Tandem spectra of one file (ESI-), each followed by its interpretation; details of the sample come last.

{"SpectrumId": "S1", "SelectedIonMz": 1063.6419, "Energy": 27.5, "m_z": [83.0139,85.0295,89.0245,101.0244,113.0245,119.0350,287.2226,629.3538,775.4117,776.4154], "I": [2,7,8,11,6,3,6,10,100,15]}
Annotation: Small ions: 113.0245 C5H5O3-, 101.0244 C4H5O3-, 89.0245 C3H5O3-, 85.0295 C4H5O2-. No formula scored well. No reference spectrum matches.

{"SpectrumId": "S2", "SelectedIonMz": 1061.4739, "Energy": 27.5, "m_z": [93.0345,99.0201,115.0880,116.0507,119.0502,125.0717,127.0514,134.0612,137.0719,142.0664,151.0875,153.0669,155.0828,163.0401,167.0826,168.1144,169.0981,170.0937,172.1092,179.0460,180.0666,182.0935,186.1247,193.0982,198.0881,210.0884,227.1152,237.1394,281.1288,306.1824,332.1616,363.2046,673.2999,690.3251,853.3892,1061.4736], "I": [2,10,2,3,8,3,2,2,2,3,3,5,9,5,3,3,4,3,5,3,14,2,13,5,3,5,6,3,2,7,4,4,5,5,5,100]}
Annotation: Small ions: 172.1092 C7H14N3O2-, 170.0937 C7H12N3O2-, 168.1144 C8H14N3O-, 155.0828 C7H11N2O2-, 142.0664 C10H8N-, 127.0514 C5H7N2O2-, 116.0507 C8H6N-, 115.0880 C5H11N2O-, 99.0201 C3H3N2O2-, 93.0345 C6H5O-. No formula scored well. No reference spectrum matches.

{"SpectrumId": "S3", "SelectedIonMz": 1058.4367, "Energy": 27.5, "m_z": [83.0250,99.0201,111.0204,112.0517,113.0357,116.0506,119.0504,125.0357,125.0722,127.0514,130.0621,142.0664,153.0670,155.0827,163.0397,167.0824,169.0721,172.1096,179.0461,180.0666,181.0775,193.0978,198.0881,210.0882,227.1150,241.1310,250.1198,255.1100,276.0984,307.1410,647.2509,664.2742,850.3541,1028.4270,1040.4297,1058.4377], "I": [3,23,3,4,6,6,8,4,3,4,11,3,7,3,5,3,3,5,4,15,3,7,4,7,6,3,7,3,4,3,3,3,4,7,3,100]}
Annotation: Neutral losses: H2O to 1040.4297, CH2O to 1028.4270. Small ions: 172.1096 C7H14N3O2-, 155.0827 C7H11N2O2-, 153.0670 C7H9N2O2-, 142.0664 C10H8N-, 127.0514 C5H7N2O2-, 125.0722 C6H9N2O-, 125.0357 C5H5N2O2-, 116.0506 C8H6N-, 113.0357 C4H5N2O2-, 112.0517 C4H6N3O-, 111.0204 C4H3N2O2-, 99.0201 C3H3N2O2-, 83.0250 C3H3N2O-. No formula scored well. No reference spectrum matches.

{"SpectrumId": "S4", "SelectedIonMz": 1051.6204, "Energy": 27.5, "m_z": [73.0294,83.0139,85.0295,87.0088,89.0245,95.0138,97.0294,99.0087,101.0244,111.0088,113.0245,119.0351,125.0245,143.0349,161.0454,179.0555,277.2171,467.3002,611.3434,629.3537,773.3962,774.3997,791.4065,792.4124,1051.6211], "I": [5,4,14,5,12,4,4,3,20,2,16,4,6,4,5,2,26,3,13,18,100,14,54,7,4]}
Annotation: Small ions: 125.0245 C6H5O3-, 113.0245 C5H5O3-, 101.0244 C4H5O3-, 89.0245 C3H5O3-, 87.0088 C3H3O3-, 85.0295 C4H5O2-, 73.0294 C3H5O2-. No formula scored well. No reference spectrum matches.

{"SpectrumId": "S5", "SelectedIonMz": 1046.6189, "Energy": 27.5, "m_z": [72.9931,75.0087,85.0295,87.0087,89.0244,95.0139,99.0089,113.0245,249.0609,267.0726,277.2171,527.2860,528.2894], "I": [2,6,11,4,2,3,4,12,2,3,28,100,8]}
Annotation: Small ions: 113.0245 C5H5O3-, 85.0295 C4H5O2-, 75.0087 C2H3O3-. No formula scored well. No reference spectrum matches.

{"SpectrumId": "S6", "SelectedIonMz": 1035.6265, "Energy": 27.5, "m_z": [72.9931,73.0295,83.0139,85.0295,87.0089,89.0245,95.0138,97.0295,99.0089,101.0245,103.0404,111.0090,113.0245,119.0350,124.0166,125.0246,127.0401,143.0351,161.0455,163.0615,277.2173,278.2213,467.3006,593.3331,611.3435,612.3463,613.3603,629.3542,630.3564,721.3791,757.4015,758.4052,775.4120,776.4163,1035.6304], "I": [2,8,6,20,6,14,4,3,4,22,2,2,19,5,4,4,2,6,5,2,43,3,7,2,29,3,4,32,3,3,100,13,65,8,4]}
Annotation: Small ions: 113.0245 C5H5O3-, 101.0245 C4H5O3-, 89.0245 C3H5O3-, 87.0089 C3H3O3-, 85.0295 C4H5O2-, 83.0139 C4H3O2-, 73.0295 C3H5O2-. No formula scored well. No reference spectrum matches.

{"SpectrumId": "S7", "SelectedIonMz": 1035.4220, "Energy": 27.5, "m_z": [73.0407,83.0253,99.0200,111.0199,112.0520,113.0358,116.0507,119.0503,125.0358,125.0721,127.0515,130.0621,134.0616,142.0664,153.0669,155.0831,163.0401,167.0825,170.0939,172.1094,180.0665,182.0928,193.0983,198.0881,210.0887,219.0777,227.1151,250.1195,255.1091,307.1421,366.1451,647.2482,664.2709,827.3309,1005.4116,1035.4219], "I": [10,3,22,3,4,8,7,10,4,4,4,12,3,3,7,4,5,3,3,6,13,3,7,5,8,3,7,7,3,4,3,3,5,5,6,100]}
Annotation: Neutral losses: CH2O to 1005.4116. Small ions: 172.1094 C7H14N3O2-, 170.0939 C7H12N3O2-, 155.0831 C7H11N2O2-, 142.0664 C10H8N-, 127.0515 C5H7N2O2-, 125.0721 C6H9N2O-, 125.0358 C5H5N2O2-, 116.0507 C8H6N-, 113.0358 C4H5N2O2-, 112.0520 C4H6N3O-, 111.0199 C4H3N2O2-, 99.0200 C3H3N2O2-, 83.0253 C3H3N2O-, 73.0407 C2H5N2O-. No formula scored well. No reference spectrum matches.

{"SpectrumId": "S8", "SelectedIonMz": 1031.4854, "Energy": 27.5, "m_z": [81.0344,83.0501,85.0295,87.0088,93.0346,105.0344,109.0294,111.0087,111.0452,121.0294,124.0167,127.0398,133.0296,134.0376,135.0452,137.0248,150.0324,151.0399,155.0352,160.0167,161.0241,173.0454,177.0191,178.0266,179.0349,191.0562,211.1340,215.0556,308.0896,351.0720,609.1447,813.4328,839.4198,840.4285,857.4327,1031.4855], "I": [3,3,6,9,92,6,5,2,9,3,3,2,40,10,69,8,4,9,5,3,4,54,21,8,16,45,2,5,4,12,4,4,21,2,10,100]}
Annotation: Small ions: 111.0452 C6H7O2-, 93.0346 C6H5O-, 87.0088 C3H3O3-, 85.0295 C4H5O2-. No formula scored well. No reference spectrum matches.

{"SpectrumId": "S9", "SelectedIonMz": 1023.5910, "Energy": 27.5, "m_z": [71.0138,73.0294,83.0138,85.0296,87.0087,89.0245,95.0137,97.0295,101.0244,113.0246,116.9286,119.0351,124.0163,125.0244,131.0345,143.0349,161.0453,179.0559,249.1857,467.3016,611.3437,629.3550,630.3577,773.3962,774.3975,791.4072,792.4129,1023.5765], "I": [28,5,4,12,4,13,2,3,20,16,4,5,3,6,2,3,5,3,25,3,12,16,2,100,11,52,8,5], "label": ["C3H3O2-","C3H5O2-","C4H3O2-","C4H5O2-","C3H3O3-","C3H5O3-","","","C4H5O3-","C5H5O3-","","C4H7O4-","","C6H5O3-","","","C6H9O5-","","","","C32H51O11-","C32H53O12-","","C38H61O16-","","C38H63O17-","",""]}
Annotation: Ion formula probably C54H87O18-.

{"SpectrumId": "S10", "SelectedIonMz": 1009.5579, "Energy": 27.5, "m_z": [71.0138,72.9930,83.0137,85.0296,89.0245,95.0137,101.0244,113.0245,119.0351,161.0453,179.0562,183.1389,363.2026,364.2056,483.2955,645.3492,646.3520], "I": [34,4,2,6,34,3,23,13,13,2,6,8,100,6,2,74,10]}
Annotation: Small ions: 113.0245 C5H5O3-, 101.0244 C4H5O3-, 89.0245 C3H5O3-, 85.0296 C4H5O2-, 71.0138 C3H3O2-. No formula scored well. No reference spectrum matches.

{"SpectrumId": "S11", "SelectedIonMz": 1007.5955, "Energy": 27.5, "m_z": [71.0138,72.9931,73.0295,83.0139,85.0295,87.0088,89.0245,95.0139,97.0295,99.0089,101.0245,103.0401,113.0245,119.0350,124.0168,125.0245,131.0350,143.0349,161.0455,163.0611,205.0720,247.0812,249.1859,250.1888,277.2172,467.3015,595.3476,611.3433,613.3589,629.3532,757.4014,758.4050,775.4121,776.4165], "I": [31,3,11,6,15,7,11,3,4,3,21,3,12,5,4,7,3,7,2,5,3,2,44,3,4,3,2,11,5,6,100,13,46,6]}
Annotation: Small ions: 125.0245 C6H5O3-, 113.0245 C5H5O3-, 101.0245 C4H5O3-, 89.0245 C3H5O3-, 87.0088 C3H3O3-, 85.0295 C4H5O2-, 83.0139 C4H3O2-, 73.0295 C3H5O2-, 71.0138 C3H3O2-. No formula scored well. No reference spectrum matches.

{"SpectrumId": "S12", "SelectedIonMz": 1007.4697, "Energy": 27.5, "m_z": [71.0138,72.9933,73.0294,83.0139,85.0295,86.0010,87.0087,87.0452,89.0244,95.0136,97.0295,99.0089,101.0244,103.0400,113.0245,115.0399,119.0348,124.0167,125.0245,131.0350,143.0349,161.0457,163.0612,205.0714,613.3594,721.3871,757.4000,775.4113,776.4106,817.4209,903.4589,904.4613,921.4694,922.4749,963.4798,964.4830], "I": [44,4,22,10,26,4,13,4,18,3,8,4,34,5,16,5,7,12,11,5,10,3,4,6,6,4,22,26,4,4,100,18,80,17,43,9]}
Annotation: Composition C47H75O23-; not identified further.

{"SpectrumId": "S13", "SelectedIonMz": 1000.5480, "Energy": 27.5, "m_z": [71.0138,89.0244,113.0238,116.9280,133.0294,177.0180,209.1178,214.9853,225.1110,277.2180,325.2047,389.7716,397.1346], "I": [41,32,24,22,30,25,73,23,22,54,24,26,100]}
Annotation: Small ions: 89.0244 C3H5O3-, 71.0138 C3H3O2-. No formula scored well. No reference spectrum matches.

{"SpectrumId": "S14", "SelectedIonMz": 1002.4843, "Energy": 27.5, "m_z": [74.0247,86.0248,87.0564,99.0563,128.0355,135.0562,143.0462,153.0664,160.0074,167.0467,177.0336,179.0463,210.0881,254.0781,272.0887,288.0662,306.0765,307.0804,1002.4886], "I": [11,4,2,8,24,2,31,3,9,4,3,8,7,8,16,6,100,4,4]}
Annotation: Small ions: 143.0462 C5H7N2O3-, 128.0355 C5H6NO3-, 99.0563 C4H7N2O-, 74.0247 C2H4NO2-. No formula scored well. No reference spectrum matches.

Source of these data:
Species named by the depositors: Lycium chinense
Acquired on: Q Exactive
Study: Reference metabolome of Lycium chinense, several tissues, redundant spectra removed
